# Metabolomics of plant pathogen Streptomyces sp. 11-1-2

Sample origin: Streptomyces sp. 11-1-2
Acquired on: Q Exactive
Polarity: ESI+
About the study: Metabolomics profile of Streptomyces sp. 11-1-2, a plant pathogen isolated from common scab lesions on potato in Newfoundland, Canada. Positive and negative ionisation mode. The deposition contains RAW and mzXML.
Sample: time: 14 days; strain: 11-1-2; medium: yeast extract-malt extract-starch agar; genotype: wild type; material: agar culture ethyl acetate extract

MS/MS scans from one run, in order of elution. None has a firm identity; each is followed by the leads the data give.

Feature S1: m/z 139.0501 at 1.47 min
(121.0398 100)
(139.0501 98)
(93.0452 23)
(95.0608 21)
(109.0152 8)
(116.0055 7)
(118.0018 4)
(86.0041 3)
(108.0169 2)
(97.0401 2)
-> [M+H]+ of C6H6N2O2, probably Urocanic acid, O=C(O)C=Cc1cnc[nH]1. Likely class: Azoles.
Peak assignments: 93.0452 C5H5N2+ loss of CH2O2; 95.0608 C5H7N2+ loss of CO2; 121.0398 C6H5N2O+ loss of H2O; 139.0501 C6H7N2O2+ precursor
Candidates for C6H6N2O2 [M+H]+, with the chance of each: 79% Urocanic acid, O=C(O)C=Cc1cnc[nH]1; 21% none of these

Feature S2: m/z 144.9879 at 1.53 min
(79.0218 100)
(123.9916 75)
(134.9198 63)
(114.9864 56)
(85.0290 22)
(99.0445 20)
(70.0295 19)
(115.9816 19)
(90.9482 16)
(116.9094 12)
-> No formula scored well. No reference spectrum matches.

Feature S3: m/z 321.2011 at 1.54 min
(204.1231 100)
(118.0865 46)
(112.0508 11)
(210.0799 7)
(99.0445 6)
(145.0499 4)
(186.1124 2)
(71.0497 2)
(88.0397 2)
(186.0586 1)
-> Small ions: 118.0865 C5H12NO2+, 112.0508 C4H6N3O+, 99.0445 C5H7O2+. Candidate ion formulas, none certain: C14H29N2O6+, score 0.26. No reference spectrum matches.

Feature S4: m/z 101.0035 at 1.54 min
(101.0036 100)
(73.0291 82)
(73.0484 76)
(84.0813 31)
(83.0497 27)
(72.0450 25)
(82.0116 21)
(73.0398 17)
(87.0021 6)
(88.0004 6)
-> No formula scored well. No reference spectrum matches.

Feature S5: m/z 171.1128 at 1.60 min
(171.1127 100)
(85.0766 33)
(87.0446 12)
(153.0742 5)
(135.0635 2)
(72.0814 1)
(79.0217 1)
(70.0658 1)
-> Likely formula C8H14N2O2 ([M+H]+, ion C8H15N2O2+).
Peak assignments: 85.0766 C4H9N2+ loss of C4H6O2; 87.0446 C4H7O2+ loss of C4H8N2; 171.1127 C8H15N2O2+ precursor
Candidates for C8H14N2O2 [M+H]+, with the chance of each: 14% 4-(3,4-dihydro-2H-pyrrol-5-ylamino)butanoic acid, O=C(O)CCCNC1=NCCC1; 86% none of these

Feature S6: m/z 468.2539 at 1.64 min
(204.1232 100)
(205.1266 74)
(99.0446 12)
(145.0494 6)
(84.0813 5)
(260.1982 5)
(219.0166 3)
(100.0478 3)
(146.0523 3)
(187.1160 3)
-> Small ions: 145.0494 C6H9O4+, 99.0446 C5H7O2+. No formula scored well. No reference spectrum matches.

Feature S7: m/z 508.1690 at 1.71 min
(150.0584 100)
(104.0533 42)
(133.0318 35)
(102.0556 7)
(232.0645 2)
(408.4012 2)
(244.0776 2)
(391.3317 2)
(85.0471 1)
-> Candidate ion formulas, none certain: C17H34NO14S+, score 0.11. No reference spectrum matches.

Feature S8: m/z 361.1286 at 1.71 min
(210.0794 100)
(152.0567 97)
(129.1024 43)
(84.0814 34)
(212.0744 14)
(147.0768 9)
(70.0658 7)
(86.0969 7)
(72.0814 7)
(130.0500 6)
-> Small ions: 147.0768 C5H11N2O3+, 130.0500 C5H8NO3+, 129.1024 C6H13N2O+, 86.0969 C5H12N+, 84.0814 C5H10N+. Possible markers: 84.0814 (lysine or pipecolate immonium). No formula scored well. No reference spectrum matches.

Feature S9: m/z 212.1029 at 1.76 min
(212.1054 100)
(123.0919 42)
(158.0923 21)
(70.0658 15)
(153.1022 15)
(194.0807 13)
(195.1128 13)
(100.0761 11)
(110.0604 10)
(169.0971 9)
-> Mass differences fit HNCO to 169.0971. Small ions: 169.0971 C8H13N2O2+, 158.0923 C6H12N3O2+, 153.1022 C8H13N2O+, 123.0919 C7H11N2+, 110.0604 C6H8NO+, 100.0761 C5H10NO+. No formula scored well. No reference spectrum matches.

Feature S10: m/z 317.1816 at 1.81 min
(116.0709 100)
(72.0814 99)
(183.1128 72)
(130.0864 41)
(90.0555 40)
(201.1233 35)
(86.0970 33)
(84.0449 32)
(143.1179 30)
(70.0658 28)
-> Likely formula C13H24N4O5 ([M+H]+, ion C13H25N4O5+).
Peak assignments: 70.0658 C4H8N+; 72.0814 C4H10N+; 84.0449 C4H6NO+; 86.0970 C5H12N+; 90.0555 C3H8NO2+; 116.0709 C5H10NO2+; 130.0864 C6H12NO2+; 143.1179 C7H15N2O+; 183.1128 C9H15N2O2+; 201.1233 C9H17N2O3+

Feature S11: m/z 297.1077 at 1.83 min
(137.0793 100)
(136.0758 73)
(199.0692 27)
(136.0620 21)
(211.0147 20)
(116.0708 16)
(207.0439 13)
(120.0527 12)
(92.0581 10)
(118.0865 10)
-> Best ion formula, uncertain: C13H17N2O6+. Much of the strong signal is not assigned to this ion.

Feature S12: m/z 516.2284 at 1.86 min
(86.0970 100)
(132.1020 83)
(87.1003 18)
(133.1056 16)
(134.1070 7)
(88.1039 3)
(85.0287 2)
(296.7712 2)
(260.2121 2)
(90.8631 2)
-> Small ions: 132.1020 C6H14NO2+, 86.0970 C5H12N+. Possible markers: 86.0970 (leucine or isoleucine immonium). Candidate ion formulas, none certain: C20H38NO14+, score 0.56. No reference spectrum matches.

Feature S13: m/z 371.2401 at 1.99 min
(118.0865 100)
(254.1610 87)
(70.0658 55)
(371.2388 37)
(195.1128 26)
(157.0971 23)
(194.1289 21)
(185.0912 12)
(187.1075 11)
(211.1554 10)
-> Small ions: 157.0971 C7H13N2O2+, 118.0865 C5H12NO2+. No formula scored well. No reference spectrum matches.

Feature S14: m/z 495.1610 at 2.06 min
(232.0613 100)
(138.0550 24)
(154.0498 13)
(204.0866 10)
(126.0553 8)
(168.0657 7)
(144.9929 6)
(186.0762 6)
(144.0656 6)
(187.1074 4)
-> Small ions: 168.0657 C8H10NO3+, 154.0498 C7H8NO3+, 144.0656 C6H10NO3+, 138.0550 C7H8NO2+, 126.0553 C6H8NO2+. No formula scored well. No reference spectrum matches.

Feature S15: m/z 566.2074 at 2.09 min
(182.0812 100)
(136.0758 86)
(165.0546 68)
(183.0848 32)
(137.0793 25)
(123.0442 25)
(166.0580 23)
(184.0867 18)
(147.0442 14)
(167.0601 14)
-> Small ions: 136.0758 C8H10NO+, 123.0442 C7H7O2+. Possible markers: 136.0758 (tyrosine immonium). No formula scored well. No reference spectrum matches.

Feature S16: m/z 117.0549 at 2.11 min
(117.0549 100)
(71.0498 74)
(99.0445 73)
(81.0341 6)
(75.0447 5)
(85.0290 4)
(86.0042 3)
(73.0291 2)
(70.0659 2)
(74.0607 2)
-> Likely formula C5H8O3 ([M+H]+, ion C5H9O3+).
Peak assignments: 71.0498 C4H7O+ loss of CH2O2; 75.0447 C3H7O2+ loss of C2H2O; 81.0341 C5H5O+ loss of 2 H2O; 85.0290 C4H5O2+ loss of CH4O; 99.0445 C5H7O2+ loss of H2O; 117.0549 C5H9O3+ precursor

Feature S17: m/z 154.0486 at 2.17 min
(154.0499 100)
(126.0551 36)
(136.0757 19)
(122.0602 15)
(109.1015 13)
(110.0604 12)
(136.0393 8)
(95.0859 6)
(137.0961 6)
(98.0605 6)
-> Likely formula C7H7NO3 ([M+H]+, ion C7H8NO3+).
Peak assignments: 98.0605 C5H8NO+ loss of C2O2; 110.0604 C6H8NO+ loss of CO2; 126.0551 C6H8NO2+ loss of CO; 136.0393 C7H6NO2+ loss of H2O; 154.0499 C7H8NO3+ precursor

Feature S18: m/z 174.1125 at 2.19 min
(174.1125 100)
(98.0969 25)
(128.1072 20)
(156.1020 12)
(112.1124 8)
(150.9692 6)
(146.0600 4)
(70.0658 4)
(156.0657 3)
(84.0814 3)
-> Likely formula C8H15NO3 ([M+H]+, ion C8H16NO3+).
Peak assignments: 70.0658 C4H8N+; 84.0814 C5H10N+ loss of C3H6O3; 98.0969 C6H12N+ loss of C2H4O3; 112.1124 C7H14N+ loss of CH2O3; 128.1072 C7H14NO+ loss of CH2O2; 156.1020 C8H14NO2+ loss of H2O; 174.1125 C8H16NO3+ precursor

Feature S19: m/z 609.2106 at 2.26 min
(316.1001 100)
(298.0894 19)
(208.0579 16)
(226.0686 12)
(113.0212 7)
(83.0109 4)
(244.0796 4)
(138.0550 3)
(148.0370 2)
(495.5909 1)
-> [2M+Na]+ of C11H19NO8; best candidate, uncertain: N-Acetylmuramic Acid, CC(=O)NC1C(O)OC(CO)C(O)C1OC(C)C(=O)O. Likely class: Organooxygen compounds. This ion alone may not settle the call.
Peak assignments: 83.0109 C2H4NaO2+; 113.0212 C3H6NaO3+; 208.0579 C8H11NNaO4+; 226.0686 C8H13NNaO5+; 298.0894 C11H17NNaO7+; 316.1001 C11H19NNaO8+

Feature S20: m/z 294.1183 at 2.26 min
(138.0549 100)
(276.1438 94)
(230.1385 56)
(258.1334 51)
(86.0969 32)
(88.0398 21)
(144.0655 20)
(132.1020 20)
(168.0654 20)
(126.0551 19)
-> [M+H]+ of C11H19NO8; best candidate, uncertain: N-Acetylmuramic Acid, CC(=O)NC1C(O)OC(CO)C(O)C1OC(C)C(=O)O. Likely class: Organooxygen compounds.
Peak assignments: 86.0969 C5H12N+; 88.0398 C3H6NO2+; 126.0551 C6H8NO2+; 132.1020 C6H14NO2+; 138.0549 C7H8NO2+; 144.0655 C6H10NO3+; 168.0654 C8H10NO3+
Candidates for C11H19NO8 [M+H]+, with the chance of each: 67% N-Acetylmuramic Acid, CC(=O)NC1C(O)OC(CO)C(O)C1OC(C)C(=O)O; 33% none of these

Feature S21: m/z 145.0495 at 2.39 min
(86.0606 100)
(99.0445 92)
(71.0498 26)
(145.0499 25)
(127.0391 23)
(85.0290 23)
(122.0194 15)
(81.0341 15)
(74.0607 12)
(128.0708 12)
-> Composition C6H9O4+; not identified further.
Peak assignments: 71.0498 C4H7O+ loss of C2H2O3; 81.0341 C5H5O+ loss of CH2O2 + H2O; 85.0290 C4H5O2+ loss of C2H4O2; 99.0445 C5H7O2+ loss of CH2O2; 127.0391 C6H7O3+ loss of H2O; 145.0499 C6H9O4+ precursor

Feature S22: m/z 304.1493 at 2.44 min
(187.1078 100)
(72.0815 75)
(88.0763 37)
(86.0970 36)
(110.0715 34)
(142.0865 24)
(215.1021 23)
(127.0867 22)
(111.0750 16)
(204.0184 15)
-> Small ions: 142.0865 C7H12NO2+, 127.0867 C6H11N2O+, 110.0715 C5H8N3+, 86.0970 C5H12N+. Possible markers: 110.0715 (histidine immonium), 86.0970 (leucine or isoleucine immonium). No formula scored well. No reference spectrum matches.

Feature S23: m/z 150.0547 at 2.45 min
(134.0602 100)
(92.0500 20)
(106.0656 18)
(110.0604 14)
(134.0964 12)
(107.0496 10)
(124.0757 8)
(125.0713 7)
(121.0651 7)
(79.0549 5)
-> Composition C8H8NO2+; not identified further.

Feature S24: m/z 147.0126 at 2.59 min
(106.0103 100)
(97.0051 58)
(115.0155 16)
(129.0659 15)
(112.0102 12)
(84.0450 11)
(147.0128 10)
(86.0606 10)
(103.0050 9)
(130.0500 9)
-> No formula scored well. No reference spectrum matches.

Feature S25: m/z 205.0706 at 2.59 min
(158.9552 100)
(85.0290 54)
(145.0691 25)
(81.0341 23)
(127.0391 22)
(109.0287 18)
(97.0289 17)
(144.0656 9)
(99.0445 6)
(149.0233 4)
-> Best ion formula, uncertain: C8H13O6+.
Peak assignments: 81.0341 C5H5O+; 85.0290 C4H5O2+; 97.0289 C5H5O2+; 99.0445 C5H7O2+; 109.0287 C6H5O2+ loss of C2H8O4; 127.0391 C6H7O3+ loss of C2H6O3

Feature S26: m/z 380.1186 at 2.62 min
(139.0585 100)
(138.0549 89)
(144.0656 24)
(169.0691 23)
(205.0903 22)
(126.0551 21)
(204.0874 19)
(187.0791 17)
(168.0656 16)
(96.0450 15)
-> Likely formula C14H21NO11 ([M+H]+, ion C14H22NO11+). Likely class: Organooxygen compounds.
Peak assignments: 96.0450 C5H6NO+; 126.0551 C6H8NO2+; 138.0549 C7H8NO2+; 144.0656 C6H10NO3+; 168.0656 C8H10NO3+; 204.0874 C8H14NO5+
Candidates, with the chance of each: 32% CC(=O)NC1C(O)OC(CO)C(O)C1OC1OC(C(=O)O)=CC(O)C1O as [M+H]+; 24% CC(=O)NC1C(O)OC(CO)C(OC2OC(C(=O)O)=CC(O)C2O)C1O as [M+H]+; 11% CC(=O)NC(C=O)C(OC1OC(C(=O)O)=CC(O)C1O)C(O)C(O)CO as [M+H]+; 4% beta-GlcpA-(1->3)-GalpNAc, CC(=O)NC1C(O)OC(CO)C(O)C1OC1OC(C(=O)O)C(O)C(O)C1O as [M+H-H2O]+; 3% CC(=O)NC1C(O)OC(CO)C(OC2OC(OC=O)=CC(O)C2O)C1O as [M+H]+; 26% none of these

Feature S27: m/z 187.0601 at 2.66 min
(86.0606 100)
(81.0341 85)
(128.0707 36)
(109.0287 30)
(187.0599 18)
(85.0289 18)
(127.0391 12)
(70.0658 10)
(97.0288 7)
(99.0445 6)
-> Mass differences fit C2H4O2 to 127.0391. Small ions: 127.0391 C6H7O3+, 109.0287 C6H5O2+, 99.0445 C5H7O2+, 97.0288 C5H5O2+, 85.0289 C4H5O2+, 81.0341 C5H5O+. No formula scored well. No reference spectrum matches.

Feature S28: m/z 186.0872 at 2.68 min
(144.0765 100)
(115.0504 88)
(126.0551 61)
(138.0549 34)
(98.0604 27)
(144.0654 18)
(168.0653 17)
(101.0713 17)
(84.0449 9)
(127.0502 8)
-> Likely formula C7H11N3O3 ([M+H]+, ion C7H12N3O3+).
Peak assignments: 84.0449 C4H6NO+; 98.0604 C5H8NO+ loss of C2H4N2O2; 101.0713 C4H9N2O+ loss of C3H3NO2; 115.0504 C4H7N2O2+ loss of C3H5NO; 126.0551 C6H8NO2+ loss of CH4N2O; 127.0502 C5H7N2O2+ loss of C2H5NO; 144.0654 C6H10NO3+ loss of CH2N2; 144.0765 C5H10N3O2+ loss of C2H2O

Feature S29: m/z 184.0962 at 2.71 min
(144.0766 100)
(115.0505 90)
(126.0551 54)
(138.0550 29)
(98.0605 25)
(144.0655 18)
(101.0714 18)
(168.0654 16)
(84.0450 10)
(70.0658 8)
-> Composition C9H14NO3+; not identified further. Much of the strong signal is not assigned to this ion.

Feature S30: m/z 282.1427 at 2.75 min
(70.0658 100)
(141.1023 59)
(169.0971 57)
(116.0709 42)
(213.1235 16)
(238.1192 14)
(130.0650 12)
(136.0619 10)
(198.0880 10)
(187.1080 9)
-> Small ions: 169.0971 C8H13N2O2+, 141.1023 C7H13N2O+, 136.0619 C5H6N5+, 116.0709 C5H10NO2+. No formula scored well. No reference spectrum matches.

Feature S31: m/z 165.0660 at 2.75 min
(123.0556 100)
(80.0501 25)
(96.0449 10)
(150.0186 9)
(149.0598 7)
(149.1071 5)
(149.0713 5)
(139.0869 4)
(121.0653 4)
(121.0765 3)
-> Tentatively N-acetylpyridine-4-carboxamide, CC(=O)NC(=O)c1ccncc1 or a related isomer (C8H8N2O2, [M+H]+).
Peak assignments: 80.0501 C5H6N+ loss of C3H3NO2; 96.0449 C5H6NO+ loss of C3H3NO; 123.0556 C6H7N2O+ loss of C2H2O
Candidates for C8H8N2O2 [M+H]+, with the chance of each: 26% N-acetylpyridine-4-carboxamide, CC(=O)NC(=O)c1ccncc1; 7% N-acetylpyridine-3-carboxamide, CC(=O)NC(=O)c1cccnc1; 67% none of these

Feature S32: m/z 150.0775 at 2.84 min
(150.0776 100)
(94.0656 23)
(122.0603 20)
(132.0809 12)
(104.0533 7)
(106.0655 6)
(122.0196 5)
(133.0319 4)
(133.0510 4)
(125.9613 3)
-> Best ion formula, uncertain: C6H8N5+. This spectrum alone may not be enough to confirm it.

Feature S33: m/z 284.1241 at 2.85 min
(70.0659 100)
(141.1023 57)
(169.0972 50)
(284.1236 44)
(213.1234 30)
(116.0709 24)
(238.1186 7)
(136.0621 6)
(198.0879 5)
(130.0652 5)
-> Best ion formula, uncertain: C12H18N3O5+. This spectrum alone may not be enough to confirm it.
Peak assignments: 70.0659 C4H8N+; 116.0709 C5H10NO2+; 130.0652 C9H8N+; 141.1023 C7H13N2O+; 169.0972 C8H13N2O2+; 198.0879 C8H12N3O3+ loss of C4H6O2; 213.1234 C10H17N2O3+ loss of C2HNO2; 238.1186 C11H16N3O3+ loss of CH2O2; 284.1236 C12H18N3O5+ precursor
Candidates for C12H17N3O5 [M+H]+, with the chance of each: 11% O=C(O)CNC(=O)C1CCCN1C(=O)C1CCC(=O)N1 (in silico); 4% O=C1CCC(C(=O)NCC(=O)N2CCCC2C(=O)O)N1; 85% none of these

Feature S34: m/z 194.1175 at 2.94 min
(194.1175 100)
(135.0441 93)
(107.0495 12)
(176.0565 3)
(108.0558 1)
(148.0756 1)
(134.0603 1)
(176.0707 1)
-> Tentatively (4-carboxyphenyl)methyl-trimethylazanium, C[N+](C)(C)Cc1ccc(C(=O)O)cc1 or a related isomer (C11H16NO2, [M]+).
Peak assignments: 107.0495 C7H7O+ loss of C4H9NO; 135.0441 C8H7O2+ loss of C3H9N; 194.1175 C11H16NO2+ precursor
Candidates for C11H16NO2 [M]+, with the chance of each: 34% (4-carboxyphenyl)methyl-trimethylazanium, C[N+](C)(C)Cc1ccc(C(=O)O)cc1; 6% (3-carboxyphenyl)methyl-trimethylazanium, C[N+](C)(C)Cc1cccc(C(=O)O)c1; 60% none of these
